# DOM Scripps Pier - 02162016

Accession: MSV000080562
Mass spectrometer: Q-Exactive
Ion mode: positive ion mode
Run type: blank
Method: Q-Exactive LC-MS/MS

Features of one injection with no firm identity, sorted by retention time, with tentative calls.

MsmsSpectrum(spectrum="F1", precursorMz=277.1796, charge="1+", rtS=602, peakList={147.0442: (70, "C9H7O2+ (loss of C8H18O)"), 157.0498: 2, 165.0549: (100, "C9H9O3+ (loss of C8H16)"), 203.1069: (21, "C13H15O2+ (loss of C4H10O)"), 221.1176: (57, "C13H17O3+ (loss of C4H8)"), 235.1696: 2, 259.1693: (5, "C17H23O2+ (loss of H2O)"), 277.1804: (6, "C17H25O3+ precursor")})
Assignment: [M+H]+ of C17H24O3; best candidate, uncertain: 3,5-Di-tert-butyl-4-hydroxycinnamic acid, (E)-, CC(C)(C)c1cc(C=CC(=O)O)cc(C(C)(C)C)c1O. Likely class: Cinnamic acids and derivatives.
Ranked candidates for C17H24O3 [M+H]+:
3,5-Di-tert-butyl-4-hydroxycinnamic acid, (E)-, CC(C)(C)c1cc(C=CC(=O)O)cc(C(C)(C)C)c1O (0.70)
6,8-ditert-butyl-2-hydroxy-2,3-dihydrochromen-4-one, CC(C)(C)c1cc2c(c(C(C)(C)C)c1)OC(O)CC2=O (0.04)
other (0.26)

MsmsSpectrum(spectrum="F2", precursorMz=304.2992, charge="1+", rtS=607, peakList={91.0544: (37, "C7H7+"), 212.2376: (22, "C14H30N+ (loss of C7H8)"), 304.2997: (100, "C21H38N+ precursor")})
Assignment: [M]+ of C21H38N: Benzododecinium, CCCCCCCCCCCC[N+](C)(C)Cc1ccccc1, or an isomer much like it. Likely class: Benzene and substituted derivatives.
Ranked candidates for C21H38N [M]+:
Benzododecinium, CCCCCCCCCCCC[N+](C)(C)Cc1ccccc1 (0.97)
other (0.03)

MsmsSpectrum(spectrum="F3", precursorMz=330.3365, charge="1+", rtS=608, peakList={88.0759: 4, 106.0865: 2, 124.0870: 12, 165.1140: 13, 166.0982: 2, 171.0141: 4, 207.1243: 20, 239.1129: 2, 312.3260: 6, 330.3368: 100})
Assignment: Ion formula C20H44NO2+; adduct and structure open.

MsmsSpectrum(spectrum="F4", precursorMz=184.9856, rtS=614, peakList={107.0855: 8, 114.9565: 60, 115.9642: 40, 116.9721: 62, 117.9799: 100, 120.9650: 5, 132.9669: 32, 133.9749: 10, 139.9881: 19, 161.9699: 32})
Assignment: Likely inorganic or metal-containing ion.

MsmsSpectrum(spectrum="F5", precursorMz=442.3893, charge="1+", rtS=620, peakList={85.1015: (1, "C6H13+"), 89.0596: 1, 116.0706: (1, "C5H10NO2+"), 184.2063: (5, "C12H26N+"), 186.8040: 1, 256.2274: (15, "C15H30NO2+ (loss of C11H22O2)"), 302.2323: (4, "C16H32NO4+ (loss of C10H20)"), 370.3689: (19, "C23H48NO2+ (loss of C3H4O2)"), 421.2950: 1, 442.3898: (100, "C26H52NO4+ precursor")})
Assignment: Ion formula probably C26H52NO4+.

MsmsSpectrum(spectrum="F6", precursorMz=674.5052, charge="1+", rtS=631, peakList={85.1015: (21, "C6H13+"), 87.0442: (11, "C4H7O2+"), 89.0599: (100, "C4H9O2+"), 117.0914: (6, "C6H13O2+"), 131.0706: 4, 133.0862: (55, "C6H13O3+"), 177.1123: (15, "C8H17O4+"), 259.2092: 4, 287.2580: (5, "C17H35O3+"), 640.1088: 3})
Assignment: Tentatively CCCCCCCCCCCOCCOCCOCCOCCOCCOCCOCCOCCOCCOCCOCCO or a related isomer (C33H68O12, [M+NH4]+). Likely class: Organooxygen compounds.
Ranked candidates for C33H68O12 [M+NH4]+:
CCCCCCCCCCCOCCOCCOCCOCCOCCOCCOCCOCCOCCOCCOCCO (0.61)
other (0.39)

MsmsSpectrum(spectrum="F7", precursorMz=178.1227, charge="1+", rtS=632, peakList={91.0544: (12, "C7H7+ (loss of C4H9NO)"), 119.0494: (38, "C8H7O+ (loss of C3H9N)"), 178.1228: (100, "C11H16NO+ precursor")})
Assignment: Ion formula C11H16NO+; adduct and structure open.
Ranked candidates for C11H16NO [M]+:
trimethyl(phenacyl)azanium, C[N+](C)(C)CC(=O)c1ccccc1 (0.28)
(2-formylphenyl)methyl-trimethylazanium, C[N+](C)(C)Cc1ccccc1C=O (0.18)
[(E)-2-(4-hydroxyphenyl)ethenyl]-trimethylazanium, C[N+](C)(C)C=Cc1ccc(O)cc1 (0.13)
trimethyl-(4-methylbenzoyl)azanium, Cc1ccc(C(=O)[N+](C)(C)C)cc1 (0.05)
other (0.36)

MsmsSpectrum(spectrum="F8", precursorMz=492.3239, rtS=636, peakList={85.1014: 3, 89.0600: 7, 117.0911: 4, 133.0860: 5, 251.0472: 40, 307.1091: (67, "C16H20O4P+ (loss of C12H27N)"), 363.1726: (100, "C20H28O4P+ (loss of C8H19N)"), 419.2352: (44, "C24H36O4P+ (loss of C4H11N)"), 475.2975: (14, "C28H44O4P+ (loss of NH3)")})
Assignment: [M+NH4]+ of C28H43O4P; best candidate, uncertain: bis(2,4-ditert-butylphenyl) hydrogen phosphate, CC(C)(C)c1ccc(OP(=O)(O)Oc2ccc(C(C)(C)C)cc2C(C)(C)C)c(C(C)(C)C)c1. Likely class: Organic phosphoric acids and derivatives.
Ranked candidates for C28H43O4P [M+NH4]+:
bis(2,4-ditert-butylphenyl) hydrogen phosphate, CC(C)(C)c1ccc(OP(=O)(O)Oc2ccc(C(C)(C)C)cc2C(C)(C)C)c(C(C)(C)C)c1 (0.63)
bis(2,6-ditert-butylphenyl) hydrogen phosphate, CC(C)(C)c1cccc(C(C)(C)C)c1OP(=O)(O)Oc1c(C(C)(C)C)cccc1C(C)(C)C (0.04)
bis(3,5-ditert-butylphenyl) hydrogen phosphate, CC(C)(C)c1cc(OP(=O)(O)Oc2cc(C(C)(C)C)cc(C(C)(C)C)c2)cc(C(C)(C)C)c1 (0.03)
other (0.30)

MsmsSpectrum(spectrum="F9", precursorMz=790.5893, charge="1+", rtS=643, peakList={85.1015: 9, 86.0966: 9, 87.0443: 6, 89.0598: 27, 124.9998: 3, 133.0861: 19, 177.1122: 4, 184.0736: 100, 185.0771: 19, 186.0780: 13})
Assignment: Unknown.

MsmsSpectrum(spectrum="F10", precursorMz=520.3547, charge="1+", rtS=645, peakList={117.0911: 4, 174.1279: (100, "C12H16N+"), 175.1326: 5, 231.9825: 3, 251.0477: 16, 307.1092: (31, "C16H20O4P+"), 347.2491: 16, 363.1723: (58, "C20H28O4P+ (loss of C10H23N)"), 419.2326: (27, "C24H36O4P+ (loss of C6H15N)"), 475.2980: (12, "C28H44O4P+ (loss of C2H7N)")})
Assignment: Ion formula probably C30H51NO4P+.

MsmsSpectrum(spectrum="F11", precursorMz=746.5627, charge="1+", rtS=646, peakList={83.0860: (4, "C6H11+"), 85.1014: (27, "C6H13+"), 87.0443: (11, "C4H7O2+"), 89.0599: (100, "C4H9O2+"), 117.0915: (6, "C6H13O2+"), 133.0863: (51, "C6H13O3+"), 177.1125: (18, "C8H17O4+"), 184.0737: 13, 205.1079: (4, "C9H17O5+"), 221.1391: 4})
Assignment: Likely formula C37H76O13 ([M+NH4]+, ion C37H80NO13+). This scan alone may not settle the call.
Ranked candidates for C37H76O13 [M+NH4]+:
CCCCCCCCCCCCCOCCOCCOCCOCCOCCOCCOCCOCCOCCOCCOCCOCCO (0.23)
other (0.77)

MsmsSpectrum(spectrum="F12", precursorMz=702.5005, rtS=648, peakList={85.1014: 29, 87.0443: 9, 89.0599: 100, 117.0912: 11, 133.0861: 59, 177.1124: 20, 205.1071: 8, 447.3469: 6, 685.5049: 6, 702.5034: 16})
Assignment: No confident match or formula.

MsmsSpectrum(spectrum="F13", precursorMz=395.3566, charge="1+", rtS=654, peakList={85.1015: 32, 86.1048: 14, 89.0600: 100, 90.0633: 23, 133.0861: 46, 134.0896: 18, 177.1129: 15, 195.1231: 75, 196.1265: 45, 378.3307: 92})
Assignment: Likely formula C21H44O5 ([M+NH4]+, ion C21H48NO5+). Likely class: Organooxygen compounds. What was isolated is the M+1 isotope of that ion.

MsmsSpectrum(spectrum="F14", precursorMz=363.3108, charge="1+", rtS=655, peakList={85.1015: (18, "C6H13+"), 89.0600: 100, 107.0706: 3, 133.0861: 32, 149.0240: 11, 151.0972: (5, "C6H15O4+"), 177.1131: 11, 195.1229: (34, "C8H19O5+ (loss of C12H24)"), 251.0475: 26, 348.0572: 3})
Assignment: Tentatively 3,6,9,12-Tetraoxatetracosan-1-ol, CCCCCCCCCCCCOCCOCCOCCOCCO or a related isomer (C20H42O5, [M+H]+). Likely class: Organooxygen compounds.
Ranked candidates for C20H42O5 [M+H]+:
3,6,9,12-Tetraoxatetracosan-1-ol, CCCCCCCCCCCCOCCOCCOCCOCCO (0.67)
2-[2-[2-[2-(3-methylundecoxy)ethoxy]ethoxy]ethoxy]ethanol, CCCCCCCCC(C)CCOCCOCCOCCOCCO (0.04)
other (0.29)

MsmsSpectrum(spectrum="F15", precursorMz=440.9368, rtS=657, peakList={89.0599: 7, 133.0860: 3, 240.1507: 2, 277.9770: 2, 305.9719: (100, "C14H6Cl2NO3+ (loss of C4H3Cl2N)"), 323.9830: 62, 440.9359: (6, "C18H9Cl4N2O3+ precursor")})
Assignment: Ion formula probably C18H9Cl4N2O3+.
